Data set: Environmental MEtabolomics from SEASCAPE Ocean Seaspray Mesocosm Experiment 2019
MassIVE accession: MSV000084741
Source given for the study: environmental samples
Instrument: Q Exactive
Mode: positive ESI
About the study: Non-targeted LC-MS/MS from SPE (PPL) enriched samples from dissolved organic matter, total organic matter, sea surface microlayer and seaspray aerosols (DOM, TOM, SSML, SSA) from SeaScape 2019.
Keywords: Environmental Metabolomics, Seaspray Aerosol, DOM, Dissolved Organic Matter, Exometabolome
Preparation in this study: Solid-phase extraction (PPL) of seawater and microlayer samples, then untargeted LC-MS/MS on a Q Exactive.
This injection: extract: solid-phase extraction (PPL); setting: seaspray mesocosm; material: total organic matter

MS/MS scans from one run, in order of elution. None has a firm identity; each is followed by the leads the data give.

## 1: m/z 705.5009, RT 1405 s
327.0781   100% "C18H16O4P+"
453.2190   42% "C27H34O4P+"
71.0853   12% "C5H11+"
85.1010   10% "C6H13+"
579.3805   7%
327.0439   3%
57.0697   3%
453.1677   3%
115.0875   2%
251.0480   1%
579.2880   1%
Best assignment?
Ion formula probably C45H70O4P+.
Chance of each structure for C45H69O4P [M+H]+: tris(2-nonylphenyl) phosphate, CCCCCCCCCc1ccccc1OP(=O)(Oc1ccccc1CCCCCCCCC)Oc1ccccc1CCCCCCCCC (0.09) | tris[2-(7-methyloctyl)phenyl] phosphate, CC(C)CCCCCCc1ccccc1OP(=O)(Oc1ccccc1CCCCCCC(C)C)Oc1ccccc1CCCCCCC(C)C (0.07) | tris(4-nonylphenyl) phosphate, CCCCCCCCCc1ccc(OP(=O)(Oc2ccc(CCCCCCCCC)cc2)Oc2ccc(CCCCCCCCC)cc2)cc1 (0.07) | CCCCCCC(C)(C)c1ccc(OP(=O)(Oc2ccc(C(C)(C)CCCCCC)cc2)Oc2ccc(C(C)(C)CCCCCC)cc2)cc1 (in silico) (0.04) | other (0.73)

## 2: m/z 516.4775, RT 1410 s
260.2374   100% "C18H30N+"
256.2635   27% "C16H34NO+"
262.2529   26% "C18H32N+"
278.2491   20%
243.2111   18% "C18H27+"
81.0699   15% "C6H9+"
109.1011   12% "C8H13+"
95.0854   11% "C7H11+"
131.0856   11% "C10H11+"
159.1166   11% "C12H15+"
67.0540   11% "C5H7+"
117.0700   9% "C9H9+"
82.0651   8% "C5H8N+"
123.1167   7% "C9H15+"
145.1009   7% "C11H13+"
119.0854   6% "C9H11+"
133.1010   6% "C10H13+"
96.0806   5% "C6H10N+"
496.0923   5%
79.0541   4% "C6H7+"
264.2691   4%
91.0544   4%
What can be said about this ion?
Likely the lipid Cer 34:3;O2 (C34H63NO3, [M+H-H2O]+).

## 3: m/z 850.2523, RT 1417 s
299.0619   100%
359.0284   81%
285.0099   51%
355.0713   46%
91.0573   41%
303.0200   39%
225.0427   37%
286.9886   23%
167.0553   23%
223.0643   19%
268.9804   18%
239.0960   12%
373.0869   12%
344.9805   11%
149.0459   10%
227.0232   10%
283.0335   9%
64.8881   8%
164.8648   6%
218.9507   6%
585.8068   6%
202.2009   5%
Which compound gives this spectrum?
Likely siloxane background ion.

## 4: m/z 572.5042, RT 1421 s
288.2689   100% "C20H34N+"
95.0854   59% "C7H11+"
81.0698   49% "C6H9+"
266.2487   43% "C17H32NO+"
109.1010   34% "C8H13+"
306.2795   24% "C20H36NO+"
67.0540   22% "C5H7+"
145.1006   21% "C11H13+"
131.0853   20% "C10H11+"
159.1167   20% "C12H15+"
133.1012   18% "C10H13+"
119.0855   18% "C9H11+"
117.0698   18% "C9H9+"
69.0698   17% "C5H9+"
105.0698   17% "C8H9+"
271.2439   16%
93.0699   14% "C7H9+"
123.1170   14% "C9H15+"
83.0854   13% "C6H11+"
107.0856   13% "C8H11+"
280.2633   13% "C18H34NO+"
91.0542   13% "C7H7+"
What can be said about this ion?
Tentatively the lipid Cer 37:4;O3 (C37H67NO4, [M+H-H2O]+).

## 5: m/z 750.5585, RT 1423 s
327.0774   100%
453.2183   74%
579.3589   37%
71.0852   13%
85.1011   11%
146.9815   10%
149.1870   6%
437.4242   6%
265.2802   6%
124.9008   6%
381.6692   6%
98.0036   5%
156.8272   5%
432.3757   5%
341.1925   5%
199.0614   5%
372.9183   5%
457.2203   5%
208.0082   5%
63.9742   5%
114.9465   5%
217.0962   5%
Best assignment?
Low-mass fragments fit 85.1011 C6H13+, 71.0852 C5H11+. No formula scored well. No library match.

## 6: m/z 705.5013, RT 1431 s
327.0782   100% "C18H16O4P+"
453.2189   39% "C27H34O4P+"
71.0854   14% "C5H11+"
85.1009   11% "C6H13+"
579.3776   7%
251.0475   4%
57.0692   3%
184.0711   2%
453.1641   2%
663.6011   1%
169.7883   1%
683.9211   1%
Identity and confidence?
Ion formula probably C45H70O4P+.
Chance of each structure for C45H69O4P [M+H]+: tris(2-nonylphenyl) phosphate, CCCCCCCCCc1ccccc1OP(=O)(Oc1ccccc1CCCCCCCCC)Oc1ccccc1CCCCCCCCC (0.09) | tris[2-(7-methyloctyl)phenyl] phosphate, CC(C)CCCCCCc1ccccc1OP(=O)(Oc1ccccc1CCCCCCC(C)C)Oc1ccccc1CCCCCCC(C)C (0.07) | tris(4-nonylphenyl) phosphate, CCCCCCCCCc1ccc(OP(=O)(Oc2ccc(CCCCCCCCC)cc2)Oc2ccc(CCCCCCCCC)cc2)cc1 (0.07) | CCCCCCC(C)(C)c1ccc(OP(=O)(Oc2ccc(C(C)(C)CCCCCC)cc2)Oc2ccc(C(C)(C)CCCCCC)cc2)cc1 (in silico) (0.04) | other (0.73)

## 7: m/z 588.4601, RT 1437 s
334.2355   100% "C18H33NNaO3+"
352.2505   9%
531.4509   7%
335.2430   7%
98.0212   5% "C2H5NNaO2+"
277.2137   5% "C16H30NaO2+"
127.1179   3%
92.9214   3%
573.2962   3%
58.9058   3%
428.0003   3%
100.1024   3%
350.1151   3%
67.0284   3%
301.8594   2%
574.2991   2%
444.4904   2%
58.9209   2%
325.2288   2%
87.8637   2%
97.9056   2%
53.0636   2%
Annotation?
Tentatively CCCCCC=CCCCCCCCC(=O)OC(CCCCCCCC)CCCCCCCC(=O)NCC(=O)O or a related isomer (C34H63NO5, [M+Na]+). This ion alone may not settle the call.

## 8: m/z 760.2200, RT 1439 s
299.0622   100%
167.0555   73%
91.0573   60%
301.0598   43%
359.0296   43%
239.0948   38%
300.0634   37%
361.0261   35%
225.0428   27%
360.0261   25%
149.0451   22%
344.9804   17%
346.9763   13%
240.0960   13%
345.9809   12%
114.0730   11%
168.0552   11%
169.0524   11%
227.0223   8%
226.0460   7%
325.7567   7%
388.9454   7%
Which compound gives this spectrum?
Likely siloxane background ion.

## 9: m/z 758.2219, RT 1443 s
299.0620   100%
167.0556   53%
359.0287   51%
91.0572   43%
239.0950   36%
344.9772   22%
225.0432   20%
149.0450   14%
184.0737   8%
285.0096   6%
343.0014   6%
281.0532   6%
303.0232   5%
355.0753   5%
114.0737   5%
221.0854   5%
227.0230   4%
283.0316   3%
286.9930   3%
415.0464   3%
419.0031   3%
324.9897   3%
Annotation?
Likely siloxane background ion.

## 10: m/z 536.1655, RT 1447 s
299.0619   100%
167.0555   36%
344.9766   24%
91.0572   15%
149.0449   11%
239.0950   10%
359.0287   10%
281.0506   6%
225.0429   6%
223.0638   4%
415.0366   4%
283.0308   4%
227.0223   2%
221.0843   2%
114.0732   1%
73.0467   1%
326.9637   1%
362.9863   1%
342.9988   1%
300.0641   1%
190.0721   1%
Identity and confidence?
Likely siloxane background ion.

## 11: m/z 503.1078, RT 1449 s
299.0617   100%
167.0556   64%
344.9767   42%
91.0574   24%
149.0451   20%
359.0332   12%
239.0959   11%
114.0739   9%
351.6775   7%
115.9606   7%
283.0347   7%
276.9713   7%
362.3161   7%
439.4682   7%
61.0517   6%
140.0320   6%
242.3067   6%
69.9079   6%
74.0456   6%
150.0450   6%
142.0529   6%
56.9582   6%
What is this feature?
Likely siloxane background ion.

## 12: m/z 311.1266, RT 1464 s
142.9386   100% "C2H4ClOS2+"
311.1253   20% "C14H28ClOS2+ (precursor)"
174.8007   5%
179.0222   5%
127.1220   5%
70.9202   4%
104.1320   4%
What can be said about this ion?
Ion formula probably C14H28ClOS2+. This scan alone may not settle the call.

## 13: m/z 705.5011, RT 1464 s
327.0782   100% "C18H16O4P+"
453.2188   38% "C27H34O4P+"
184.0734   24%
71.0851   10% "C5H11+"
85.1009   9% "C6H13+"
251.0468   7% "C12H12O4P+"
579.3748   6%
125.0003   5% "C2H6O4P+"
379.0147   5%
228.2698   3%
398.7476   3%
533.6564   3%
523.5130   3%
161.0400   3%
137.8747   3%
159.1378   3%
245.8528   3%
494.0159   3%
91.9018   3%
267.1737   3%
74.9352   3%
91.0549   3%
Annotation?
Ion formula probably C45H70O4P+.
Chance of each structure for C45H69O4P [M+H]+: tris(2-nonylphenyl) phosphate, CCCCCCCCCc1ccccc1OP(=O)(Oc1ccccc1CCCCCCCCC)Oc1ccccc1CCCCCCCCC (0.09) | tris[2-(7-methyloctyl)phenyl] phosphate, CC(C)CCCCCCc1ccccc1OP(=O)(Oc1ccccc1CCCCCCC(C)C)Oc1ccccc1CCCCCCC(C)C (0.07) | tris(4-nonylphenyl) phosphate, CCCCCCCCCc1ccc(OP(=O)(Oc2ccc(CCCCCCCCC)cc2)Oc2ccc(CCCCCCCCC)cc2)cc1 (0.07) | CCCCCCC(C)(C)c1ccc(OP(=O)(Oc2ccc(C(C)(C)CCCCCC)cc2)Oc2ccc(C(C)(C)CCCCCC)cc2)cc1 (in silico) (0.04) | other (0.73)

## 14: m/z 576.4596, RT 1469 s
348.2505   100% "C19H35NNaO3+"
52.0121   4%
109.1009   4%
329.7330   4%
139.1739   3%
357.0071   3%
265.3245   3%
355.0923   3%
92.8783   3%
147.1113   3%
231.8967   3%
315.8888   3%
56.9836   3%
Annotation?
[M+Na]+ of C33H63NO5; probably NAGly 15:0/16:0, CCCCCCCCCCCCCCC(=O)OC(CCCCCCCC)CCCCCCC(=O)NCC(=O)O or a near isomer. Likely class: Carboxylic acids and derivatives. This scan alone may not settle the call.
Chance of each structure for C33H63NO5 [M+Na]+: Topostin B-553, CCCCCCCCCCCCCC(CC(=O)NCC(=O)O)OC(=O)CCCCCCCCCCCC(C)C (0.24) | NAGly 15:0/16:0, CCCCCCCCCCCCCCC(=O)OC(CCCCCCCC)CCCCCCC(=O)NCC(=O)O (0.21) | CC(C)CCCCCCCCCCCC(=O)OC(CCCCCCCCCCC(C)C)CC(=O)NCC(=O)O (0.06) | CC(C)CCCCCCCCCCCC(CC(=O)NCC(=O)O)OC(=O)CCCCCCCCCCC(C)C (0.04) | other (0.45)

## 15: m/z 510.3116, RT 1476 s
248.1645   100% "C15H22NO2+"
132.0807   71% "C9H10N+"
510.3110   65% "C33H40N3O2+ (precursor)"
136.0393   34% "C7H6NO2+"
398.1841   13%
56.9669   2%
395.8311   2%
266.1753   2%
366.2484   2%
507.0237   2%
129.0965   2%
311.1368   2%
378.3834   2%
423.2076   2%
458.7866   2%
69.9181   2%
320.8848   2%
54.9572   2%
343.0605   2%
102.9856   2%
Annotation?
[M+H]+ of C33H39N3O2, probably Cyasorb, CCCCCCCCOc1ccc(-c2nc(-c3ccc(C)cc3C)nc(-c3ccc(C)cc3C)n2)c(O)c1.
Chance of each structure for C33H39N3O2 [M+H]+: Cyasorb, CCCCCCCCOc1ccc(-c2nc(-c3ccc(C)cc3C)nc(-c3ccc(C)cc3C)n2)c(O)c1 (0.82) | CCCCC(CC)COc1ccc(-c2nc(-c3ccc(C)cc3C)nc(-c3ccc(C)cc3C)n2)c(O)c1 (0.03) | other (0.15)
